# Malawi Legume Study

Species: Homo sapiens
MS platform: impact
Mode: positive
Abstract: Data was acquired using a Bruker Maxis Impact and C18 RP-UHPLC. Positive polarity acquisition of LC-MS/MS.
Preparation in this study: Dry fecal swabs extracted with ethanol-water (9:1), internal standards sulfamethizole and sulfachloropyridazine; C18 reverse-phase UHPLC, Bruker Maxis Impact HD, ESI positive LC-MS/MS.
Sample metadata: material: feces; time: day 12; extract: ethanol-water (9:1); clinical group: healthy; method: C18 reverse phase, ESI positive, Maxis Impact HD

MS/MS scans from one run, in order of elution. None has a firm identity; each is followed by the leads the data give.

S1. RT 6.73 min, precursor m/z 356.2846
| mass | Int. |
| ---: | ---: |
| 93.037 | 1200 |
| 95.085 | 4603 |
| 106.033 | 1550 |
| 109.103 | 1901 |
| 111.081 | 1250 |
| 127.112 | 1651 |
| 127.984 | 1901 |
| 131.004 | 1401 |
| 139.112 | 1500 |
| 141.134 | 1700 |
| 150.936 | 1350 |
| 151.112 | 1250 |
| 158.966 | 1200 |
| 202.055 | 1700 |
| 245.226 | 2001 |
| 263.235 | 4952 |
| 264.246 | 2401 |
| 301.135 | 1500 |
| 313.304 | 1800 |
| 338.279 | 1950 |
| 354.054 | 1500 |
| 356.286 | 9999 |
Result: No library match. No formula scored well. Small ions: 151.112 C10H15O+, 127.112 C8H15O+, 95.085 C7H11+.

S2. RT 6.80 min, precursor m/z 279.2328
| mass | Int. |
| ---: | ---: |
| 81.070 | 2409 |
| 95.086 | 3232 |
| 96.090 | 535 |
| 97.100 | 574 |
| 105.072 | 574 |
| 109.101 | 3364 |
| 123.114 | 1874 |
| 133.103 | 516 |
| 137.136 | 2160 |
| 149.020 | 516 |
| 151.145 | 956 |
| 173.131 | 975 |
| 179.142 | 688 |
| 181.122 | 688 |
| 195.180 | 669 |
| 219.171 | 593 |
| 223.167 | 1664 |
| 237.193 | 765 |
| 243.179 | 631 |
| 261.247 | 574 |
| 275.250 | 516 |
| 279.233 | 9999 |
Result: The ion is C18H31O2+.

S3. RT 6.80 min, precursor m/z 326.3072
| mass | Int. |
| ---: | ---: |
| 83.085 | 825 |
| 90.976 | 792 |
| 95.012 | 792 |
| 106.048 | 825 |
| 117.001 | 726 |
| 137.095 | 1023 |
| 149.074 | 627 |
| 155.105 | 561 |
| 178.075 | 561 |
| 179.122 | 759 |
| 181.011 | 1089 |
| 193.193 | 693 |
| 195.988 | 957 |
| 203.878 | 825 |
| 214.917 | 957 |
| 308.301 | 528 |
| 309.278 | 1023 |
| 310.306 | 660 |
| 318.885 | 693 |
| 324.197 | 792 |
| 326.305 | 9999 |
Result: The ion is C20H40NO2+.

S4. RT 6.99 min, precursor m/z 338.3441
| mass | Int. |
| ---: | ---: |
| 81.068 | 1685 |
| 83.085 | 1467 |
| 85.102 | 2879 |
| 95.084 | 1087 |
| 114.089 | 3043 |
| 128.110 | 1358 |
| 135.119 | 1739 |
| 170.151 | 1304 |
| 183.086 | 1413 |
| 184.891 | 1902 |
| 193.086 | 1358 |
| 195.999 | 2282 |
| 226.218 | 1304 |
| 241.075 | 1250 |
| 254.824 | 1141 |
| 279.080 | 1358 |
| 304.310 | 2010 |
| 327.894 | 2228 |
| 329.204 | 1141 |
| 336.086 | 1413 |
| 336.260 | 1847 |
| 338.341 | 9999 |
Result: Ion formula probably C22H44NO+. A better scan would help confirm this.

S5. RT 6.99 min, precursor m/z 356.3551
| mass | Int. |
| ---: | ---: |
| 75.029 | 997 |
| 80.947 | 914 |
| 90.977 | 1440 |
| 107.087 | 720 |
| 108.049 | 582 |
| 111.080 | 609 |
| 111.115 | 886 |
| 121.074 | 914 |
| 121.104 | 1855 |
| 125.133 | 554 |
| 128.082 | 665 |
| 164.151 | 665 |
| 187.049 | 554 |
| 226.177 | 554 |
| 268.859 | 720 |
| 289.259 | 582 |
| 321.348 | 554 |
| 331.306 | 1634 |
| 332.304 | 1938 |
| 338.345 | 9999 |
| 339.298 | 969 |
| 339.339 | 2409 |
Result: Likely formula C22H45NO2 ([M+H]+, ion C22H46NO2+). A better scan would help confirm this.

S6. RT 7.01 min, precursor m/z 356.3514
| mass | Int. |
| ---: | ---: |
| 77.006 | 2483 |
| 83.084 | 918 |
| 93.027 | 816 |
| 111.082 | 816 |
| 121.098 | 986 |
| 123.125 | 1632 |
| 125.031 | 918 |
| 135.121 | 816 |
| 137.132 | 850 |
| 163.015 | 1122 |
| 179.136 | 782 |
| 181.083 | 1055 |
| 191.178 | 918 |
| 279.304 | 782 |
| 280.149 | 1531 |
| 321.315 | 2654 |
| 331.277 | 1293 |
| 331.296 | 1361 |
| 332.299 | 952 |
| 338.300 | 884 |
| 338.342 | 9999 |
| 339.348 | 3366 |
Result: Likely formula C22H45NO2 ([M+H]+, ion C22H46NO2+).

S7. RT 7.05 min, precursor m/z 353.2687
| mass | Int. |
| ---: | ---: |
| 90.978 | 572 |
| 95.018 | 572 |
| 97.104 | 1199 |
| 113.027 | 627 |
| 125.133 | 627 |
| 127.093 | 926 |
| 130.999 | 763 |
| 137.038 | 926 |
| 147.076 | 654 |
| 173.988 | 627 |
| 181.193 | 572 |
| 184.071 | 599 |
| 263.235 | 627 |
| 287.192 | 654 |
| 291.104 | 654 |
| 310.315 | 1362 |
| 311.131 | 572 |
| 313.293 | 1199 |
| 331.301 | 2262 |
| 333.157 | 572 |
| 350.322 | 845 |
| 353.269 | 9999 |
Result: Ion formula probably C21H37O4+. A better scan would help confirm this.

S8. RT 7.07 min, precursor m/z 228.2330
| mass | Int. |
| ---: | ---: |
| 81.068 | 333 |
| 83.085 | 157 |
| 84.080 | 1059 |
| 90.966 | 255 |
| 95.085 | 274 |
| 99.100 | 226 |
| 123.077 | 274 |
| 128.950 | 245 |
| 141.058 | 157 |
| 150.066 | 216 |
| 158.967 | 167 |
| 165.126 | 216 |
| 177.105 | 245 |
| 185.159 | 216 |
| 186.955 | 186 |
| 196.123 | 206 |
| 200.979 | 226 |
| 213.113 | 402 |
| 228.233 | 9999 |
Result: Ion formula probably C14H30NO+.

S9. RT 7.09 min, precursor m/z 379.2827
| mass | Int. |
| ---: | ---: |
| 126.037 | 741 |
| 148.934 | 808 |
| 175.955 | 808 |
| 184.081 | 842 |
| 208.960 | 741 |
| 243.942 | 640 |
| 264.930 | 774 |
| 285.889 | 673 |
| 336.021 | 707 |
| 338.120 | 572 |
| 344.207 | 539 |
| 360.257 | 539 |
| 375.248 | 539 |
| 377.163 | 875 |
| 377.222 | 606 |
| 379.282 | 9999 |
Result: Ion formula probably C23H39O4+. A better scan would help confirm this.

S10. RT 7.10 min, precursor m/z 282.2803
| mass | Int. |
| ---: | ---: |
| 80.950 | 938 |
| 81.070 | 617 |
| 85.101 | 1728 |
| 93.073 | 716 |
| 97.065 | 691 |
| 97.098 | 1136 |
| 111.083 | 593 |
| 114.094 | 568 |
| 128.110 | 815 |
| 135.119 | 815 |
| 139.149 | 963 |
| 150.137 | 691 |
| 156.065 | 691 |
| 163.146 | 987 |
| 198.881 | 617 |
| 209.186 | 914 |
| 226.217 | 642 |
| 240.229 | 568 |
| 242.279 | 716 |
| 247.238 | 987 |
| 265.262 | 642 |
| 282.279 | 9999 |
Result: Ion formula probably C18H36NO+.

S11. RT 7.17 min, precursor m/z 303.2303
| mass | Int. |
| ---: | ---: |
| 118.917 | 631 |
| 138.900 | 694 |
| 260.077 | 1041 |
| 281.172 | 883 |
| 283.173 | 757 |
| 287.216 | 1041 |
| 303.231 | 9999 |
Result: Ion formula probably C20H31O2+. A better scan would help confirm this.

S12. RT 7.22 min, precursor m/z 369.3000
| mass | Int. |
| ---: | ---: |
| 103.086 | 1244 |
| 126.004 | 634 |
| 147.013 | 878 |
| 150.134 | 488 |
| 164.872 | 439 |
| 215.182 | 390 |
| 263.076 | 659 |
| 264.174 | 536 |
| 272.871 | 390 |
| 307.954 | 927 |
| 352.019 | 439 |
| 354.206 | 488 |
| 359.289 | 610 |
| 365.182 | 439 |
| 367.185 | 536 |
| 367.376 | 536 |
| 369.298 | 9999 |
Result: Ion formula probably C22H41O4+. A better scan would help confirm this.

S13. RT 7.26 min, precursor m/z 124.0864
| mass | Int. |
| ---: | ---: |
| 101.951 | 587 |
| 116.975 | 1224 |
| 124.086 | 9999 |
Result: The ion is C6H10N3+. A better scan would help confirm this.

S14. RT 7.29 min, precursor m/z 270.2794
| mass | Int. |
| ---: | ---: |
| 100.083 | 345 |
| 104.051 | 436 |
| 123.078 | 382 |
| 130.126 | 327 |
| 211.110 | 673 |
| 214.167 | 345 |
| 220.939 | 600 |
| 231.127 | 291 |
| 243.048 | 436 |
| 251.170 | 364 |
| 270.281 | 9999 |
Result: Ion formula probably C17H36NO+. A better scan would help confirm this.

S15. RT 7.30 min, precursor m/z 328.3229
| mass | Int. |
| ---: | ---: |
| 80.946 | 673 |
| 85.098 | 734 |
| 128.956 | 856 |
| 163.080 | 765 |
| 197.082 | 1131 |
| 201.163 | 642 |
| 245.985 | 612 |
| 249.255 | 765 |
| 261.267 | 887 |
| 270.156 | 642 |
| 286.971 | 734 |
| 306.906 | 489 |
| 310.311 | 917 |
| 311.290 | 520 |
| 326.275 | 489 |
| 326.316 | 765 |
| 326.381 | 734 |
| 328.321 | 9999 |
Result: Ion formula probably C20H42NO2+.

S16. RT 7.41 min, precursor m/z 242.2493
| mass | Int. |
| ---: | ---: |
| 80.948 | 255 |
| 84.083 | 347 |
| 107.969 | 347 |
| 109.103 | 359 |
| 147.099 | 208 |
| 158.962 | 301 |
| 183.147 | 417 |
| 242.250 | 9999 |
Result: Ion formula probably C15H32NO+. A better scan would help confirm this.

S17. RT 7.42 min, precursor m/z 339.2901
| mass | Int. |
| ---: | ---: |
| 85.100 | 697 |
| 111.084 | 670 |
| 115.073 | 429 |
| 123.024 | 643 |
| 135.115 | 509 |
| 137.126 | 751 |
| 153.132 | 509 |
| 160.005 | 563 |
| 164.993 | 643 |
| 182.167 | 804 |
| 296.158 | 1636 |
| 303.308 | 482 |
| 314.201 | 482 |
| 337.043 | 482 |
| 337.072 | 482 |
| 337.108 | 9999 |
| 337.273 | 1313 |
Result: Ion formula probably C21H39O3+. A better scan would help confirm this. Much of the strong signal is not assigned to this ion.

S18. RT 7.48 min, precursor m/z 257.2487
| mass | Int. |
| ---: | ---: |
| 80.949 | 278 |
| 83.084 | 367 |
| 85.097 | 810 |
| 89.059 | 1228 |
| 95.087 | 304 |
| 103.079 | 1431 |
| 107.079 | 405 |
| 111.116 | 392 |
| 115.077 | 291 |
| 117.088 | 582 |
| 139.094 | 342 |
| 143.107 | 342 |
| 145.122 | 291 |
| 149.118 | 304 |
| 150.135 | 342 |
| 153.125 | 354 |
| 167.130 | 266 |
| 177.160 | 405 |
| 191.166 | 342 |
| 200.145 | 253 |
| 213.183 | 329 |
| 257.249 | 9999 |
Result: The ion is C16H33O2+.

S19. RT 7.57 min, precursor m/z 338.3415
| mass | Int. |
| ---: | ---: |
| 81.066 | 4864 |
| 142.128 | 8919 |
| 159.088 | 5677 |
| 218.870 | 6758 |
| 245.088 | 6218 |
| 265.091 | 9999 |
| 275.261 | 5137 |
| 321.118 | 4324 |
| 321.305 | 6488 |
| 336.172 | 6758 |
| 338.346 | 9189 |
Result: Ion formula probably C22H44NO+. A better scan would help confirm this.

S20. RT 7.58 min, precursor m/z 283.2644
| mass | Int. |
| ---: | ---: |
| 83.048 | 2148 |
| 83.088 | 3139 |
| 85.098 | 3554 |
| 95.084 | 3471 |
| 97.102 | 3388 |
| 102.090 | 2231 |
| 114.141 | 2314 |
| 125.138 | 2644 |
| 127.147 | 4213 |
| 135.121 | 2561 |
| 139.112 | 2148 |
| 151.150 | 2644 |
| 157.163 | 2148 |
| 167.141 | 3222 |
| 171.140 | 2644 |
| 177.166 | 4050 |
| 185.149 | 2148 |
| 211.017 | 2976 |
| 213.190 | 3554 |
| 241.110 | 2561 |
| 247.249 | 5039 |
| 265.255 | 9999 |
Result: Ion formula probably C18H35O2+. Much of the strong signal is not assigned to this ion.

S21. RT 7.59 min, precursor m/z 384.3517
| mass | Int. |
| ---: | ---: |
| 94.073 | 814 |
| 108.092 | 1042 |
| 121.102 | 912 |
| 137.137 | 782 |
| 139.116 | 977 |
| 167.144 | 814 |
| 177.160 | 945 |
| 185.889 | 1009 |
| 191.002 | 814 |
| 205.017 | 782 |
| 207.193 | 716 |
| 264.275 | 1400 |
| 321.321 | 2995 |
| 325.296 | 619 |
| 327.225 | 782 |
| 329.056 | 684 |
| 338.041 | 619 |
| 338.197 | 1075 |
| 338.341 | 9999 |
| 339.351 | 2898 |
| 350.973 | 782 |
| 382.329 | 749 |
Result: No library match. No formula scored well. Small ions: 167.144 C11H19O+, 121.102 C9H13+.

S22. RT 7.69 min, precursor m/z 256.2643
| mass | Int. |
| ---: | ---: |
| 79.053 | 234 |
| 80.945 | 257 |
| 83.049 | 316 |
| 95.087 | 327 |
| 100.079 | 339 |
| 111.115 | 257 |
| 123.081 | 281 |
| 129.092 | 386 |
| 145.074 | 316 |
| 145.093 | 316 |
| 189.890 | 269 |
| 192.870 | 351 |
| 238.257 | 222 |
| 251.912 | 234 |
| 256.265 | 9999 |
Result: The ion is C16H34NO+. A better scan would help confirm this.
